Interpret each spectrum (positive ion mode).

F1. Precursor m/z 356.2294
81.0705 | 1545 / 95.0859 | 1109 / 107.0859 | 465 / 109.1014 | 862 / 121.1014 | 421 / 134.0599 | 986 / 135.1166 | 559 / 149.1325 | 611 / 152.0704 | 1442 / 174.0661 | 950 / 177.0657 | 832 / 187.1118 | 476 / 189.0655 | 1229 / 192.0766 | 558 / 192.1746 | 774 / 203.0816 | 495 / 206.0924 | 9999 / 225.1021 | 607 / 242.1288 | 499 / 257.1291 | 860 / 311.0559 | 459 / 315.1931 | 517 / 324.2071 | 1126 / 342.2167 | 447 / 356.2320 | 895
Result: By mass alone: 149.1325 C11H17+, 135.1166 C10H15+, 109.1014 C8H13+, 95.0859 C7H11+, 81.0705 C6H9+. Elutes at 6.6 min.

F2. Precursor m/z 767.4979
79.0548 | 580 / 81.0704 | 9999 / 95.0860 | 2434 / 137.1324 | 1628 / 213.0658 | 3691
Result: By mass alone: 137.1324 C10H17+, 95.0860 C7H11+, 81.0704 C6H9+, 79.0548 C6H7+. Elutes at 6.9 min.

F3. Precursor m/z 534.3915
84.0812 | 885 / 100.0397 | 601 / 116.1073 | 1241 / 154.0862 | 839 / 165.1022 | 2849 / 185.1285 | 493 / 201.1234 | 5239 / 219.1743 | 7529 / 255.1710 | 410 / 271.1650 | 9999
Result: Candidate ion formulas, none certain: C30H52N3O5+ (score 0.08, explains 93%). By mass alone: 116.1073 C6H14NO+, 100.0397 C4H6NO2+, 84.0812 C5H10N+. Elutes at 6.7 min.

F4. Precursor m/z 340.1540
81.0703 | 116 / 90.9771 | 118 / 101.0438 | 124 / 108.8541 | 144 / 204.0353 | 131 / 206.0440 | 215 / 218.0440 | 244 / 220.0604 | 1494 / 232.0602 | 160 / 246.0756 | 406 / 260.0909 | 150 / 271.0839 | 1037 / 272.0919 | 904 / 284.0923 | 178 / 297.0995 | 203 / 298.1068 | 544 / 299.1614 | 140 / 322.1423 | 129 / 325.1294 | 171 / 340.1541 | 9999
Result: Precursor loses C3H6 to 298.1068, C4H8 to 284.0923, C5H8 to 272.0919. By mass alone: 81.0703 C6H9+. Elutes at 6.7 min.

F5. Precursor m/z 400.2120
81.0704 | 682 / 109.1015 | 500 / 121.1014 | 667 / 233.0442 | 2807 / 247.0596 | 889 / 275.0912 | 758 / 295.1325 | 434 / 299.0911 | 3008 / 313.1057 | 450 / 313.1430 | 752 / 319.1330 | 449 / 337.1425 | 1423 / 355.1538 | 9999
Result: Best ion formula, uncertain: C23H30NO5+. Elutes at 6.9 min.
Assigned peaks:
  m/z 81.0704 C6H9+
  m/z 109.1015 C8H13+
  m/z 121.1014 C9H13+
  m/z 233.0442 C12H9O5+
  m/z 247.0596 C13H11O5+
  m/z 275.0912 C15H15O5+
  m/z 295.1325 C19H19O3+
  m/z 299.0911 C17H15O5+
  m/z 313.1430 C19H21O4+ loss of C4H9NO
  m/z 319.1330 C21H19O3+ loss of C2H11NO2
  m/z 355.1538 C21H23O5+ loss of C2H7N

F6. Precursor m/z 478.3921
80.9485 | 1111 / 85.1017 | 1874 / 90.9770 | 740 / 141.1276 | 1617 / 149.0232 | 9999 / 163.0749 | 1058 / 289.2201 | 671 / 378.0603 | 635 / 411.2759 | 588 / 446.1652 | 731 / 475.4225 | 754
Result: Candidate ion formulas, none certain: C26H56NO4S+ (score 0.25, explains 60%). By mass alone: 85.1017 C6H13+. Elutes at 6.8 min.

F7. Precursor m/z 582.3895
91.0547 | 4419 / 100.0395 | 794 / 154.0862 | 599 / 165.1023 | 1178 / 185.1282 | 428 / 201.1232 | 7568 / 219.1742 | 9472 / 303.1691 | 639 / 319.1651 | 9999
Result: Candidate ion formulas, none certain: C34H52N3O5+ (score 0.15, explains 89%). By mass alone: 100.0395 C4H6NO2+, 91.0547 C7H7+. Possible markers: 91.0547 (benzyl or tropylium). Elutes at 6.8 min.

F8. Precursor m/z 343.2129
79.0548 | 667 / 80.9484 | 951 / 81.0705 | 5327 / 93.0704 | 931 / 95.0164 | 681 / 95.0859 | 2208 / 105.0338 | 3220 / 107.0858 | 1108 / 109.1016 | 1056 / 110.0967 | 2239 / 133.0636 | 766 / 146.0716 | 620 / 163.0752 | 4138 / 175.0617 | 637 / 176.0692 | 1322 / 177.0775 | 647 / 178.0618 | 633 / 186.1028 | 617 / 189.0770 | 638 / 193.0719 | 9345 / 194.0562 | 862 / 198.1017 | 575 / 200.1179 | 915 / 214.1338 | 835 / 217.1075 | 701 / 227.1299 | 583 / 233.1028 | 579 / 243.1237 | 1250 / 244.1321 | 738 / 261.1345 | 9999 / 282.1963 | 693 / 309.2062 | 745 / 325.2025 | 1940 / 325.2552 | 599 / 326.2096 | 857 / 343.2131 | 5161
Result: Candidate ion formulas, none certain: C19H27N4O2+ (score 0.60, explains 90%). The first would be C19H26N4O2 as [M+H]+. If C19H27N4O2+: assigned ions: 325.2025 C19H25N4O+, 282.1963 C18H24N3+, 261.1345 C13H17N4O2+, 243.1237 C13H15N4O+, 233.1028 C11H13N4O2+, 227.1299 C13H15N4+, 214.1338 C13H16N3+, 200.1179 C12H14N3+, 193.0719 C8H9N4O2+, 189.0770 C9H9N4O+, 186.1028 C11H12N3+, 178.0618 C8H8N3O2+, 177.0775 C8H9N4O+, 175.0617 C8H7N4O+, 163.0752 C10H11O2+, 146.0716 C8H8N3+, 110.0967 C7H12N+, 109.1016 C8H13+, 107.0858 C8H11+, 105.0338 C7H5O+, 95.0859 C7H11+, 93.0704 C7H9+, 81.0705 C6H9+, 79.0548 C6H7+. Precursor loses H2O to 325.2025. Elutes at 6.8 min.

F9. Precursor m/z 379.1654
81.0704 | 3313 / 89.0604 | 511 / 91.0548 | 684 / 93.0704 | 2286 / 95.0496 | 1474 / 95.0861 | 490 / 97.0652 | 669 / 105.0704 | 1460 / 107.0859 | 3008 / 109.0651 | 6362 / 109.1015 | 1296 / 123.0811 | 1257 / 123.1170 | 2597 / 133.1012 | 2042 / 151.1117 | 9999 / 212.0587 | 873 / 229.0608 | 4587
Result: Candidate ion formulas, none certain: C22H23N2O4+ (score 0.86, explains 98%). The first would be C22H22N2O4 as [M+H]+. If C22H23N2O4+: fragments: 229.0608 C12H9N2O3+, 151.1117 C10H15O+, 133.1012 C10H13+, 123.1170 C9H15+, 123.0811 C8H11O+, 109.1015 C8H13+, 109.0651 C7H9O+, 107.0859 C8H11+, 105.0704 C8H9+, 97.0652 C6H9O+, 95.0861 C7H11+, 95.0496 C6H7O+, 93.0704 C7H9+, 91.0548 C7H7+, 81.0704 C6H9+. Elutes at 6.6 min.

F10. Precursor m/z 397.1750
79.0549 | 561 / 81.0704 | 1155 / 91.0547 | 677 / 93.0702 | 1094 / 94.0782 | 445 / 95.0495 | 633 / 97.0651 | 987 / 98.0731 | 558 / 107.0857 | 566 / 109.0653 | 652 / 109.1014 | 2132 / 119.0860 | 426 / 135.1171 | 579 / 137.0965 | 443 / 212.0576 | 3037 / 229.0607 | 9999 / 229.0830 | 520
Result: Candidate ion formulas, none certain: C22H25N2O5+ (score 0.36, explains 97%). By mass alone: 135.1171 C10H15+, 109.1014 C8H13+, 109.0653 C7H9O+, 107.0857 C8H11+, 97.0651 C6H9O+, 95.0495 C6H7O+, 93.0702 C7H9+, 91.0547 C7H7+, 81.0704 C6H9+, 79.0549 C6H7+. Elutes at 6.6 min.

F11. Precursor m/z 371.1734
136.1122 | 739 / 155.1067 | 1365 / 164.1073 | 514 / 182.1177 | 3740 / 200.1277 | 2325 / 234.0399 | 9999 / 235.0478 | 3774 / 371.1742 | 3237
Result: C22H24N2NaO2+; most likely C22H24N2O2 as [M+Na]+. No structure assigned. This ion alone may not settle the call. Elutes at 6.9 min.
Assigned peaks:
  m/z 136.1122 C9H14N+
  m/z 155.1067 C9H15O2+
  m/z 164.1073 C10H14NO+
  m/z 182.1177 C10H16NO2+
  m/z 234.0399 C12H7N2NaO2+•
  m/z 235.0478 C12H8N2NaO2+
  m/z 371.1742 C22H24N2NaO2+ (precursor)

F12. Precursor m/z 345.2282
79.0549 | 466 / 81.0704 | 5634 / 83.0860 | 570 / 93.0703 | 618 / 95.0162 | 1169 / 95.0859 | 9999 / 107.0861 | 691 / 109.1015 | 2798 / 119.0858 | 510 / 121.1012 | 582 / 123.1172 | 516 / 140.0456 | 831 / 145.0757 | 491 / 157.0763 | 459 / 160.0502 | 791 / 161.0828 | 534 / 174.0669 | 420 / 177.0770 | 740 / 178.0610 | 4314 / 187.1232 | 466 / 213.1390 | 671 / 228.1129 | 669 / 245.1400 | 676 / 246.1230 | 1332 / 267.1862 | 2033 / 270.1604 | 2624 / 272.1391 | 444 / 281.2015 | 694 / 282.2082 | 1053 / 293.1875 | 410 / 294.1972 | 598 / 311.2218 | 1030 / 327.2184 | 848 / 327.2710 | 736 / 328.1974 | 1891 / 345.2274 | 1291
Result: Candidate ion formulas, none certain: C19H29N4O2+ (score 0.16, explains 75%). By mass alone: 140.0456 C5H6N3O2+, 123.1172 C9H15+, 121.1012 C9H13+, 119.0858 C9H11+, 109.1015 C8H13+, 107.0861 C8H11+, 95.0859 C7H11+, 93.0703 C7H9+, 83.0860 C6H11+, 81.0704 C6H9+. Elutes at 6.8 min.

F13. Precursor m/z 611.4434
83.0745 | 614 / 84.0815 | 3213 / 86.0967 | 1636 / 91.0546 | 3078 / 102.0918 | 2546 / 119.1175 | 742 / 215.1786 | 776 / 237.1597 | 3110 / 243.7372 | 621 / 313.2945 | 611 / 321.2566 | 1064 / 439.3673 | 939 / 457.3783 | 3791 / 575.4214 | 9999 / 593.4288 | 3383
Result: Precursor loses 2 H2O to 575.4214. By mass alone: 119.1175 C5H15N2O+, 102.0918 C5H12NO+, 91.0546 C7H7+, 86.0967 C5H12N+, 84.0815 C5H10N+. Possible markers: 91.0546 (benzyl or tropylium), 86.0967 (leucine or isoleucine immonium), 84.0815 (lysine or pipecolate immonium). Elutes at 6.6 min.

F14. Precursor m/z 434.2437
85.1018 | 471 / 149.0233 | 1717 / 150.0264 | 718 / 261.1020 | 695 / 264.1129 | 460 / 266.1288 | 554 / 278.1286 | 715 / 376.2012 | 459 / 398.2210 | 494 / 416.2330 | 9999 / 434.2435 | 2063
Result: Best ion formula, uncertain: C26H32N3O3+. This ion alone may not settle the call. Elutes at 6.7 min.
Assigned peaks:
  m/z 85.1018 C6H13+
  m/z 149.0233 C8H5O3+
  m/z 261.1020 C17H13N2O+
  m/z 264.1129 C16H14N3O+
  m/z 266.1288 C16H16N3O+
  m/z 278.1286 C17H16N3O+
  m/z 376.2012 C23H26N3O2+ loss of C3H6O
  m/z 416.2330 C26H30N3O2+ loss of H2O
  m/z 434.2435 C26H32N3O3+ (precursor)

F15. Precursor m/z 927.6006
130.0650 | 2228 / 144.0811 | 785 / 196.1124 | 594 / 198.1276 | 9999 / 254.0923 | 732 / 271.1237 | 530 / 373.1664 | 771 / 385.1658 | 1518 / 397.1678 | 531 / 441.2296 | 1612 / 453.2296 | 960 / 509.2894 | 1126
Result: By mass alone: 144.0811 C10H10N+, 130.0650 C9H8N+. Possible markers: 130.0650 (indole methylene). Elutes at 6.8 min.

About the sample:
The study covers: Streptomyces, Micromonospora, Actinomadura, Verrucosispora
Mass spectrometer: Q Exactive
Material: bacterial culture crude extract
Method: Q Exactive, C18, positive mode
Strain: PTE-084
Extract: ethyl acetate
Medium: medium A1
Time: 7 days
Data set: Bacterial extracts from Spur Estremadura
